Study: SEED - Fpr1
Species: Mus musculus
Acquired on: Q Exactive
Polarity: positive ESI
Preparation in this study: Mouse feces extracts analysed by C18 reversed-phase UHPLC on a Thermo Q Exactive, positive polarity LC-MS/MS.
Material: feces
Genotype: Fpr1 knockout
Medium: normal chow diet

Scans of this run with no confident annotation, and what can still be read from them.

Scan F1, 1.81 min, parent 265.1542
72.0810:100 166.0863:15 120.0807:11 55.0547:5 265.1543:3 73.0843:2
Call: Likely Valylphenylalanine, CC(C)C(N)C(=O)NC(Cc1ccccc1)C(=O)O or a close isomer (C14H20N2O3, [M+H]+). Likely class: Carboxylic acids and derivatives. (p = 0.77).
Peak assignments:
265.1543 = C14H21N2O3+ precursor
166.0863 = C9H12NO2+ loss of C5H9NO
120.0807 = C8H10N+
72.0810 = C4H10N+
55.0547 = C4H7+
Candidates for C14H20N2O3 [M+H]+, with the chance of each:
Valylphenylalanine, CC(C)C(N)C(=O)NC(Cc1ccccc1)C(=O)O 0.77
none of these 0.23

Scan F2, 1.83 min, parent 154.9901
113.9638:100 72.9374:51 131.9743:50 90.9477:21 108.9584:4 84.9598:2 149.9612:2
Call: Likely inorganic or metal-containing ion. (p = 0.80)

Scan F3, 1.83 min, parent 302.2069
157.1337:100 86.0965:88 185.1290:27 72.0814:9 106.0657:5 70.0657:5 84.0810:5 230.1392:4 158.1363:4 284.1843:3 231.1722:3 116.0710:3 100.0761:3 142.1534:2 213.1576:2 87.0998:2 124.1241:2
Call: Tentatively Ala-Ile-Val, CCC(C)C(NC(=O)C(C)N)C(=O)NC(C(=O)O)C(C)C or a related isomer (C14H27N3O4, [M+H]+). (p = 0.58).
Peak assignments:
185.1290 = C9H17N2O2+
157.1337 = C8H17N2O+
106.0657 = C7H8N+
86.0965 = C5H12N+
84.0810 = C5H10N+
72.0814 = C4H10N+
70.0657 = C4H8N+
Candidates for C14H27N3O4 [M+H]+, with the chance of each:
Ala-Ile-Val, CCC(C)C(NC(=O)C(C)N)C(=O)NC(C(=O)O)C(C)C 0.58
Ala-Leu-Val, CC(C)CC(NC(=O)C(C)N)C(=O)NC(C(=O)O)C(C)C 0.06
none of these 0.36

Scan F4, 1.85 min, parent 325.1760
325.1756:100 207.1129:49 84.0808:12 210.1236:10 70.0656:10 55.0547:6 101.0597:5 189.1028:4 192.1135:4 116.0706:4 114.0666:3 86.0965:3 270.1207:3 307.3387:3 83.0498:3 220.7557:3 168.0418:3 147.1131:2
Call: Ion formula C16H25N2O5+; adduct and structure open. This scan alone may not settle the call. (p = 0.92).
Peak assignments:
325.1756 = C16H25N2O5+ precursor
207.1129 = C11H15N2O2+
189.1028 = C11H13N2O+
147.1131 = C6H15N2O2+
116.0706 = C5H10NO2+
101.0597 = C5H9O2+
86.0965 = C5H12N+
84.0808 = C5H10N+
83.0498 = C5H7O+
70.0656 = C4H8N+
55.0547 = C4H7+

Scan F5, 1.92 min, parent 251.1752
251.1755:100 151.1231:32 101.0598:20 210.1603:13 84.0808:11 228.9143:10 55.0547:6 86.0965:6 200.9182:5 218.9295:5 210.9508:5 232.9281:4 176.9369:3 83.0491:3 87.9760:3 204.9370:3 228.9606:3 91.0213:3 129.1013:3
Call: Ion formula probably C14H23N2O2+. This scan alone may not settle the call. (p = 0.73).
Peak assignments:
251.1755 = C14H23N2O2+ precursor
151.1231 = C9H15N2+
129.1013 = C6H13N2O+
101.0598 = C5H9O2+
86.0965 = C5H12N+
84.0808 = C5H10N+
83.0491 = C5H7O+
55.0547 = C4H7+

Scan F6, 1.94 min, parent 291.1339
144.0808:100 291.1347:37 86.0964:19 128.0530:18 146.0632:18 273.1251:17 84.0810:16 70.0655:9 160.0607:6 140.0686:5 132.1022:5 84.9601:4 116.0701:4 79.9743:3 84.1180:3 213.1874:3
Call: Tentatively O=C(O)CCC(NCCc1c[nH]c2ccccc12)C(=O)O (C15H18N2O4, [M+H]+). (p = 0.55).
Peak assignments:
291.1347 = C15H19N2O4+ precursor
160.0607 = C6H10NO4+
144.0808 = C10H10N+
132.1022 = C6H14NO2+
116.0701 = C5H10NO2+
86.0964 = C5H12N+
84.0810 = C5H10N+
70.0655 = C4H8N+
Candidates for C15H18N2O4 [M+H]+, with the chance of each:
O=C(O)CCC(NCCc1c[nH]c2ccccc12)C(=O)O 0.55
CC(=O)OC(C)C(NCc1c[nH]c2ccccc12)C(=O)O 0.06
none of these 0.39

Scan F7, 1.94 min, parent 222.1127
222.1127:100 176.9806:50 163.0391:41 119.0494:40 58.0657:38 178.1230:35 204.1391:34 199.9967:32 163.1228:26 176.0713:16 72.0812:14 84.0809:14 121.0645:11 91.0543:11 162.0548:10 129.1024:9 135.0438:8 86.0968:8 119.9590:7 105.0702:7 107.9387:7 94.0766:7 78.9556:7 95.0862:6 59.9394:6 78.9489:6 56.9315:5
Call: Ion formula probably C12H16NO3+. (p = 0.55).
Peak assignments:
222.1127 = C12H16NO3+ precursor
178.1230 = C11H16NO+ loss of CO2
176.0713 = C10H10NO2+ loss of C2H6O
163.0391 = C9H7O3+ loss of C3H9N
162.0548 = C9H8NO2+ loss of C3H8O
135.0438 = C8H7O2+ loss of C4H9NO
121.0645 = C8H9O+
119.0494 = C8H7O+
105.0702 = C8H9+
95.0862 = C7H11+
91.0543 = C7H7+
86.0968 = C5H12N+
84.0809 = C5H10N+
72.0812 = C4H10N+
58.0657 = C3H8N+

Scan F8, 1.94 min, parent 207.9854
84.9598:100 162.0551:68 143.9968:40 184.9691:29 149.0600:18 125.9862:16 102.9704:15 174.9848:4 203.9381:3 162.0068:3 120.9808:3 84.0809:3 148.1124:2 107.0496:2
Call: Likely inorganic or metal-containing ion. (p = 0.80)

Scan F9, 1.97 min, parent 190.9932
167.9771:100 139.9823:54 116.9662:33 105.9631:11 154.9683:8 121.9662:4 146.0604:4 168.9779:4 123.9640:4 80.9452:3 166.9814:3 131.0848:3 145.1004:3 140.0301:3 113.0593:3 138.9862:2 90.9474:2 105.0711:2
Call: Likely inorganic or metal-containing ion. (p = 0.80)

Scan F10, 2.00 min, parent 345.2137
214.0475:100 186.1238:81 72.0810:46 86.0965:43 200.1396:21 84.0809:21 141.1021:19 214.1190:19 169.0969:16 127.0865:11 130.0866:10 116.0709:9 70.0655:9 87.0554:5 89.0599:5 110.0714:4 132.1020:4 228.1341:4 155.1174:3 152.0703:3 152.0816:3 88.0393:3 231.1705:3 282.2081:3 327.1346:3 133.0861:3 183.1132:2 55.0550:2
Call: Likely formula C15H28N4O5 ([M+H]+, ion C15H29N4O5+). (p = 0.95).
Peak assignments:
214.1190 = C9H16N3O3+
200.1396 = C9H18N3O2+
186.1238 = C8H16N3O2+
169.0969 = C8H13N2O2+
141.1021 = C7H13N2O+
130.0866 = C6H12NO2+
127.0865 = C6H11N2O+
116.0709 = C5H10NO2+
110.0714 = C5H8N3+
89.0599 = C4H9O2+
87.0554 = C3H7N2O+
86.0965 = C5H12N+
84.0809 = C5H10N+
72.0810 = C4H10N+
70.0655 = C4H8N+
Candidates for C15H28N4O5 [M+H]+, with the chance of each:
Asn-Val-Ile, CCC(C)C(NC(=O)C(NC(=O)C(N)CC(N)=O)C(C)C)C(=O)O 0.16
Asn-Val-Leu, CC(C)CC(NC(=O)C(NC(=O)C(N)CC(N)=O)C(C)C)C(=O)O 0.06
none of these 0.78

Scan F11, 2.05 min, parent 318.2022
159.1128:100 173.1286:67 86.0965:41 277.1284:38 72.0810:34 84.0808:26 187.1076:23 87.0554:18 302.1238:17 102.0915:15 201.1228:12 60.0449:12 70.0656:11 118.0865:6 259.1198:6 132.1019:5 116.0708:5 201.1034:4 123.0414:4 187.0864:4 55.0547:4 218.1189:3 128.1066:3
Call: Tentatively Ser-Val-Leu, CC(C)CC(NC(=O)C(NC(=O)C(N)CO)C(C)C)C(=O)O or a related isomer (C14H27N3O5, [M+H]+). (p = 0.51).
Peak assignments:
201.1228 = C9H17N2O3+
187.1076 = C8H15N2O3+
173.1286 = C8H17N2O2+
159.1128 = C7H15N2O2+
132.1019 = C6H14NO2+
118.0865 = C5H12NO2+
116.0708 = C5H10NO2+
102.0915 = C5H12NO+
87.0554 = C3H7N2O+
86.0965 = C5H12N+
84.0808 = C5H10N+
72.0810 = C4H10N+
70.0656 = C4H8N+
60.0449 = C2H6NO+
Candidates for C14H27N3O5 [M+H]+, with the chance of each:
Ser-Val-Ile, CCC(C)C(NC(=O)C(NC(=O)C(N)CO)C(C)C)C(=O)O 0.20
Ser-Val-Leu, CC(C)CC(NC(=O)C(NC(=O)C(N)CO)C(C)C)C(=O)O 0.15
Ser-Leu-Val, CC(C)CC(NC(=O)C(N)CO)C(=O)NC(C(=O)O)C(C)C 0.07
none of these 0.58

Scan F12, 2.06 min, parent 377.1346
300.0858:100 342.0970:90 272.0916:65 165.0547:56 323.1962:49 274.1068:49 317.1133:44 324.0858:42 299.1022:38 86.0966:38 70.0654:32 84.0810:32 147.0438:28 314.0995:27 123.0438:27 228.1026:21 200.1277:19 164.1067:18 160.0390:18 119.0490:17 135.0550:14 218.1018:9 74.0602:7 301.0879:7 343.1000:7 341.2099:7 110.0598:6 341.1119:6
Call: Mass differences fit H2O + NH3 to 342.0970, C2H4O2 to 317.1133. By mass alone: 86.0966 C5H12N+, 84.0810 C5H10N+, 74.0602 C3H8NO+, 70.0654 C4H8N+. Possible markers: 86.0966 (leucine or isoleucine immonium), 84.0810 (lysine or pipecolate immonium), 70.0654 (proline immonium). Candidate ion formulas, none certain: C18H21N2O7+ (score 0.30, explains 90%). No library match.

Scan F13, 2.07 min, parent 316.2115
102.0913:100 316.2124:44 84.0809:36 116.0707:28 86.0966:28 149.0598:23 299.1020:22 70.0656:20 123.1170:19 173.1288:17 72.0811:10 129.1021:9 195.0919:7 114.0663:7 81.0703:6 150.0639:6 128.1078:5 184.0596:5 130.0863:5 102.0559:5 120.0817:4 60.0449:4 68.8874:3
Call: Ion formula probably C16H30NO5+. This scan alone may not settle the call. (p = 0.86).
Peak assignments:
316.2124 = C16H30NO5+ precursor
149.0598 = C9H9O2+
130.0863 = C6H12NO2+
128.1078 = C7H14NO+
123.1170 = C9H15+
120.0817 = C8H10N+
116.0707 = C5H10NO2+
102.0913 = C5H12NO+
102.0559 = C4H8NO2+
86.0966 = C5H12N+
84.0809 = C5H10N+
81.0703 = C6H9+
72.0811 = C4H10N+
70.0656 = C4H8N+
60.0449 = C2H6NO+

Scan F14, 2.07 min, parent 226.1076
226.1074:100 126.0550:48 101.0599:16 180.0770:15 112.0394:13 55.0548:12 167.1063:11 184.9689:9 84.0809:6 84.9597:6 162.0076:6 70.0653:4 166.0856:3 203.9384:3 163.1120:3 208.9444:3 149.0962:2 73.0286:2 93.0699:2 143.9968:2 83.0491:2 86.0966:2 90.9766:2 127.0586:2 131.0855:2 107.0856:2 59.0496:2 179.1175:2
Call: Ion formula probably C11H16NO4+. This spectrum alone may not be enough to confirm it. (p = 0.82).
Peak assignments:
226.1074 = C11H16NO4+ precursor
167.1063 = C10H15O2+ loss of CHNO2
166.0856 = C9H12NO2+ loss of C2H4O2
149.0962 = C10H13O+ loss of CH3NO3
131.0855 = C10H11+ loss of CH5NO4
126.0550 = C6H8NO2+
112.0394 = C5H6NO2+
101.0599 = C5H9O2+
93.0699 = C7H9+
86.0966 = C5H12N+
84.0809 = C5H10N+
83.0491 = C5H7O+
73.0286 = C3H5O2+
70.0653 = C4H8N+
55.0548 = C4H7+

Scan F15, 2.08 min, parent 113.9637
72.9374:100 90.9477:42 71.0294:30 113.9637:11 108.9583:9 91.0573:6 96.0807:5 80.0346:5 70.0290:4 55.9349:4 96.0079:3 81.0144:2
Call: Reads as iron adduct ion (FeC2H4NO+). (p = 0.97)
